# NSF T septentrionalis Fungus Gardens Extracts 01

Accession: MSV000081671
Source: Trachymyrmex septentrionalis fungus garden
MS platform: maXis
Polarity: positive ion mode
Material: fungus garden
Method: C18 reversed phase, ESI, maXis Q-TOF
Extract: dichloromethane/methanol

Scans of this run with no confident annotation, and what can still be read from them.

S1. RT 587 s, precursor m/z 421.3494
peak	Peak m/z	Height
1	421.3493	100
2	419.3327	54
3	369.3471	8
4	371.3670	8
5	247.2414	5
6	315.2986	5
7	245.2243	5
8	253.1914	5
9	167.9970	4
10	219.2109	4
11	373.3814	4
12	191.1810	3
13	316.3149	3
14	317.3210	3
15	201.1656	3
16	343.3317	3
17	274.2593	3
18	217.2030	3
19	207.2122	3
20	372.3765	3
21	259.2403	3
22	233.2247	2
Formula candidates: C27H49OS+ (44% of fragment height).

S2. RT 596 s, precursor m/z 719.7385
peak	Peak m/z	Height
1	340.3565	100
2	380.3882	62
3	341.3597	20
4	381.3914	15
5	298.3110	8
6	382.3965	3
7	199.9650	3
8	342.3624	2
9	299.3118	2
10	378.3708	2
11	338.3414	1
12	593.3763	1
Ion formula probably C47H95N2O2+.
Ranked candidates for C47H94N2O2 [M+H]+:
  N-[1-(docosanoylamino)propyl]docosanamide, CCCCCCCCCCCCCCCCCCCCCC(=O)NC(CC)NC(=O)CCCCCCCCCCCCCCCCCCCCC: 36%
  something else: 64%
Assigned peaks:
  m/z 380.3882 C25H50NO+
  m/z 340.3565 C22H46NO+
  m/z 298.3110 C19H40NO+

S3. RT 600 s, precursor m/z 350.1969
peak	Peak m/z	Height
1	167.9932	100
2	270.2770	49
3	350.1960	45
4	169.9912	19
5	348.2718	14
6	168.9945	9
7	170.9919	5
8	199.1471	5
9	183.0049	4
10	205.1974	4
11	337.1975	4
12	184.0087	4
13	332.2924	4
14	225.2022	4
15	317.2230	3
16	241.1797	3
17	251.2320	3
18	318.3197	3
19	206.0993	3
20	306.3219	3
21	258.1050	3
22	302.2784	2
Likely formula C20H31NS2 ([M+H]+, ion C20H32NS2+). Likely class: Benzothiazoles. This scan alone may not settle the call.
Ranked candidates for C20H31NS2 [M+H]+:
  CCCCCCCCCCCCCSc1nc2ccccc2s1 (in silico): 12%
  something else: 88%
Assigned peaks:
  m/z 350.1960 precursor
  m/z 199.1471 C15H19+
  m/z 167.9932 C7H6NS2+

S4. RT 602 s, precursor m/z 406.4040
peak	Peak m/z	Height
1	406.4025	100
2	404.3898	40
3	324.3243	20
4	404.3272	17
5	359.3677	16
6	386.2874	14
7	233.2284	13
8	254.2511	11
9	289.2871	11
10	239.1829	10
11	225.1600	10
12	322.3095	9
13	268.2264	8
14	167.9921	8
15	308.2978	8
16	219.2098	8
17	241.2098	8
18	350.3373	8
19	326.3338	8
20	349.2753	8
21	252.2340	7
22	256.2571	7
Ion formula probably C27H52NO+.

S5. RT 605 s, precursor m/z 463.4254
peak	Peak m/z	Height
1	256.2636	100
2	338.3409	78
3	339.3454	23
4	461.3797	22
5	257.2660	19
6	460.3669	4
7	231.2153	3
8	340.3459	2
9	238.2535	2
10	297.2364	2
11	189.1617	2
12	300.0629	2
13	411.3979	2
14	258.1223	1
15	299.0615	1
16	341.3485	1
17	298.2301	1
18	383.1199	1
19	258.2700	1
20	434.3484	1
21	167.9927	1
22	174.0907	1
Formula candidates: C29H55N2O2+ (42% of fragment height). Top candidate: [M+H]+ of C29H54N2O2. Assuming C29H55N2O2+: peaks explained: 338.3409 C22H44NO+, 256.2636 C16H34NO+.

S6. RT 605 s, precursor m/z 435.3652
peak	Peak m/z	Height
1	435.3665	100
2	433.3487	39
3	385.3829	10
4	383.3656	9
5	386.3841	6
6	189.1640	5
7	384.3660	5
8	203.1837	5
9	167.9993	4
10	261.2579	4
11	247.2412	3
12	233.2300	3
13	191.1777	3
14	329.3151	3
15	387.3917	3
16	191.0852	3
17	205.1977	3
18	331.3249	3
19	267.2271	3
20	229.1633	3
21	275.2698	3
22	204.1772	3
Formula candidates: C28H51OS+ (45% of fragment height).

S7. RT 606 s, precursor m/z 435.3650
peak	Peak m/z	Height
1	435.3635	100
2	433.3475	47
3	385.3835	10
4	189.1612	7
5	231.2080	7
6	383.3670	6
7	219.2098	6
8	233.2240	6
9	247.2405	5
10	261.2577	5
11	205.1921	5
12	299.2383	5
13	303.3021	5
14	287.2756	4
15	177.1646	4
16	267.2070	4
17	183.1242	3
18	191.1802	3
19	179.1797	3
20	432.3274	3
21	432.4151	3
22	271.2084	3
Ion formula probably C28H51OS+.

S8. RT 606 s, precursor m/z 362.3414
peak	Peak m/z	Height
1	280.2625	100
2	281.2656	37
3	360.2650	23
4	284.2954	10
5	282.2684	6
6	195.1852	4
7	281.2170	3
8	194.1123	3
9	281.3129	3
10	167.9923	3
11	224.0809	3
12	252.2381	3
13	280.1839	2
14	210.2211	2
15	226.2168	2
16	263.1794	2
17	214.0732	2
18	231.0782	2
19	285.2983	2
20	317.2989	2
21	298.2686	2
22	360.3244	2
Likely formula C24H43NO ([M+H]+, ion C24H44NO+).
Assigned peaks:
  m/z 284.2954 C18H38NO+
  m/z 280.2625 C18H34NO+

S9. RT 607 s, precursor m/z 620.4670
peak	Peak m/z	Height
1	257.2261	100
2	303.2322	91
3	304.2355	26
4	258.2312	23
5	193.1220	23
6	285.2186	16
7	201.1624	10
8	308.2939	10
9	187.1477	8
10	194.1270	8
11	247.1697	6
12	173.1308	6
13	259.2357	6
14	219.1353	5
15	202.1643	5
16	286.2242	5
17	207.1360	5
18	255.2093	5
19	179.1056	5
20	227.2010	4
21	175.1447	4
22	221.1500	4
Likely formula C40H58O4 ([M+NH4]+, ion C40H62NO4+).
Assigned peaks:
  m/z 308.2939 C20H38NO+
  m/z 303.2322 C20H31O2+
  m/z 257.2261 C19H29+
  m/z 255.2093 C19H27+
  m/z 247.1697 C16H23O2+
  m/z 227.2010 C14H27O2+
  m/z 193.1220 C12H17O2+
  m/z 187.1477 C14H19+
  m/z 179.1056 C11H15O2+

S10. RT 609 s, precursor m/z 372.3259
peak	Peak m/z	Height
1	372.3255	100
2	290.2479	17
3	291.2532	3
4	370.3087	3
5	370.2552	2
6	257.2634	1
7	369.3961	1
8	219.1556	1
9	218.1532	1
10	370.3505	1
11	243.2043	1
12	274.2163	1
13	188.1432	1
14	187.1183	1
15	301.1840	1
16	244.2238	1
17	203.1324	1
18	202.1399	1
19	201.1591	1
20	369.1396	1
Formula candidates: C25H42NO+ (38% of fragment height). Top candidate: [M+H]+ of C25H41NO. Assuming C25H42NO+: assigned ions: 290.2479 C19H32NO+, 274.2163 C18H28NO+, 218.1532 C14H20NO+.

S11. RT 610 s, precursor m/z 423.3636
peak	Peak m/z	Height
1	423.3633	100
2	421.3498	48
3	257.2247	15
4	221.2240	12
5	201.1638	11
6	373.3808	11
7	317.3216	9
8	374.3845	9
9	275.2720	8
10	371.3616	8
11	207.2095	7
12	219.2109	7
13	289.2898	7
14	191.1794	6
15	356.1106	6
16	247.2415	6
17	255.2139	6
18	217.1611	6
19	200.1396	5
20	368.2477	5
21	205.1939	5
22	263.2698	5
Ion formula probably C30H47O+. This scan alone may not settle the call.

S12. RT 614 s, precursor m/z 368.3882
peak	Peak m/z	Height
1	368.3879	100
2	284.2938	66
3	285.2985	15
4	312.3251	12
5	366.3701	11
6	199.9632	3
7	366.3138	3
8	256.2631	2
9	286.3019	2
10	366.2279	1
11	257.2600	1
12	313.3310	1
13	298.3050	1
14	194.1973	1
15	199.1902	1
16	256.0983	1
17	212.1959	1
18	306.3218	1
Likely formula C24H49NO ([M+H]+, ion C24H50NO+). Likely class: Fatty Acyls. This scan alone may not settle the call.
Assigned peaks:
  m/z 368.3879 precursor
  m/z 312.3251 C20H42NO+
  m/z 284.2938 C18H38NO+

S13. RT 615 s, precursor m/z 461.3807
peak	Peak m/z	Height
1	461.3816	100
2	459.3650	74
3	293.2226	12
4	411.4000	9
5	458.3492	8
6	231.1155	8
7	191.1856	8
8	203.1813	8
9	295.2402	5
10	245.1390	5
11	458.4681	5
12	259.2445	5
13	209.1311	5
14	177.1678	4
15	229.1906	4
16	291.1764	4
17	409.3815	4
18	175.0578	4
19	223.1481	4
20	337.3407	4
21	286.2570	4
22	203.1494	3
Ion formula probably C30H53OS+.

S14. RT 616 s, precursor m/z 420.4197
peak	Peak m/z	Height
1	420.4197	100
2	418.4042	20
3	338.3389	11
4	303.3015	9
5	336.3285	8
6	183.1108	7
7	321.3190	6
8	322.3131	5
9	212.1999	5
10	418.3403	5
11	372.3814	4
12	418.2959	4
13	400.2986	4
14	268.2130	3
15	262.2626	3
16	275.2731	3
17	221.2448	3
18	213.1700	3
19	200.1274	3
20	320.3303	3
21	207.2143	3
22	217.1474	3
Ion formula probably C28H54NO+.

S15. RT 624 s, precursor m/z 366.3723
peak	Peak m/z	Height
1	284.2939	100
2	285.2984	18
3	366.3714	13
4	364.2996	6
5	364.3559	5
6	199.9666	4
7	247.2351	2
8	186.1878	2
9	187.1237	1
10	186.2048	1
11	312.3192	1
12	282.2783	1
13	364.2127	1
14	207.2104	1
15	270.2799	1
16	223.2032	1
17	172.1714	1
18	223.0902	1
[M+H]+ of C24H47NO; a weak lead is N-cyclohexyloctadecanamide, CCCCCCCCCCCCCCCCCC(=O)NC1CCCCC1 or something close to it.
Ranked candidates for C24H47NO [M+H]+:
  N-cyclohexyloctadecanamide, CCCCCCCCCCCCCCCCCC(=O)NC1CCCCC1: 64%
  something else: 36%
Assigned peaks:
  m/z 366.3714 precursor
  m/z 284.2939 C18H38NO+

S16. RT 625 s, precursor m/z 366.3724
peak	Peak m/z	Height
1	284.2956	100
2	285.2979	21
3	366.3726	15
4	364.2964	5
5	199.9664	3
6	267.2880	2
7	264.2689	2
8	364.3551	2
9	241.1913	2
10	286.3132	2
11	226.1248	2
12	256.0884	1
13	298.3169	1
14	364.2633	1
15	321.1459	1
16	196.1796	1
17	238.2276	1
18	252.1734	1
Likely formula C24H47NO ([M+H]+, ion C24H48NO+). This scan alone may not settle the call.
Ranked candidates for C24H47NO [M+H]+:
  N-cyclohexyloctadecanamide, CCCCCCCCCCCCCCCCCC(=O)NC1CCCCC1: 23%
  something else: 77%
Assigned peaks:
  m/z 366.3726 precursor
  m/z 284.2956 C18H38NO+

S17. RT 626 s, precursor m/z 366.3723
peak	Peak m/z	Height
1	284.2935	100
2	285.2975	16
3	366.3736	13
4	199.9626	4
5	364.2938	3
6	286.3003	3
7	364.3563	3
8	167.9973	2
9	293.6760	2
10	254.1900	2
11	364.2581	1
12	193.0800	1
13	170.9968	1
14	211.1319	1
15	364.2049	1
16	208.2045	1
Likely formula C24H47NO ([M+H]+, ion C24H48NO+). This scan alone may not settle the call.
Ranked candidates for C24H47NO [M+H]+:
  N-cyclohexyloctadecanamide, CCCCCCCCCCCCCCCCCC(=O)NC1CCCCC1: 23%
  something else: 77%
Assigned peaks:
  m/z 366.3736 precursor
  m/z 284.2935 C18H38NO+

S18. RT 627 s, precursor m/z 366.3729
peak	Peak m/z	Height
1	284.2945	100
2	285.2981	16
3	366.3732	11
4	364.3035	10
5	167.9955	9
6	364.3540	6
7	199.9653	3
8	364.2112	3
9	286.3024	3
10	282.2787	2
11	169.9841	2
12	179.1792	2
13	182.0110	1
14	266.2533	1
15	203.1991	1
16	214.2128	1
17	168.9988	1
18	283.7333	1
Likely formula C24H47NO ([M+H]+, ion C24H48NO+). This scan alone may not settle the call.
Ranked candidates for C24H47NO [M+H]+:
  N-cyclohexyloctadecanamide, CCCCCCCCCCCCCCCCCC(=O)NC1CCCCC1: 23%
  something else: 77%
Assigned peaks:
  m/z 366.3732 precursor
  m/z 284.2945 C18H38NO+

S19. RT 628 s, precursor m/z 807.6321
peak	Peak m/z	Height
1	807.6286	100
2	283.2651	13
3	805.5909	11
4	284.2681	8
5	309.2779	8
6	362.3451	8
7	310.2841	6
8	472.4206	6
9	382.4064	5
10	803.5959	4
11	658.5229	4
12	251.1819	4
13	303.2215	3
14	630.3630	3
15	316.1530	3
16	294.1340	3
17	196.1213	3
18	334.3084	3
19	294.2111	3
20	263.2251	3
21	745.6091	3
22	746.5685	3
Ion formula probably C46H88NaO9+. Another ion of the same compound would help confirm this.

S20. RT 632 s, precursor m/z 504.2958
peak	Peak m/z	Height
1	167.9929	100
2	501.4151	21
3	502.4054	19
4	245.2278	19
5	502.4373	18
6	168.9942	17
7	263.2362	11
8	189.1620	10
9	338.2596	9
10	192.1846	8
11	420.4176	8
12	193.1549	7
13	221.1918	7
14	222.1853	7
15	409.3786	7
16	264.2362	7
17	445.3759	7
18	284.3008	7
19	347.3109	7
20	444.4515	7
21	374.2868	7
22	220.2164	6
Ion formula probably C28H42NO7+.
Assigned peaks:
  m/z 263.2362 C18H31O+
  m/z 222.1853 C14H24NO+

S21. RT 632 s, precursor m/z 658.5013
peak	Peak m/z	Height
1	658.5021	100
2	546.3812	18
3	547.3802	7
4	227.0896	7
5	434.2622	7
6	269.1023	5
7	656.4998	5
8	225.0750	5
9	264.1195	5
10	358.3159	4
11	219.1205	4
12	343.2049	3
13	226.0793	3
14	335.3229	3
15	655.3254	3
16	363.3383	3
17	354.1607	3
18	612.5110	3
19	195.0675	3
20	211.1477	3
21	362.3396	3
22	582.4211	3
Ion formula probably C38H69NNaO6+. Another ion of the same compound would help confirm this.

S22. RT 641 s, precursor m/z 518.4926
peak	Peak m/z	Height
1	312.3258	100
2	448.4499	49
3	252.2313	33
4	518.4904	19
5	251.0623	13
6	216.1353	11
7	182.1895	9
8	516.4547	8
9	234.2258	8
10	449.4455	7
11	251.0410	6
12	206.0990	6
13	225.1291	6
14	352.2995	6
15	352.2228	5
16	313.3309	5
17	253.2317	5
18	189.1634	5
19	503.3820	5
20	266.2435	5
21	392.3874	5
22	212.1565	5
Ion formula probably C34H64NO2+.
Assigned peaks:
  m/z 518.4904 precursor
  m/z 448.4499 C30H58NO+
  m/z 392.3874 C26H50NO+
  m/z 312.3258 C20H42NO+
  m/z 252.2313 C16H30NO+
  m/z 189.1634 C14H21+
  m/z 182.1895 C12H24N+
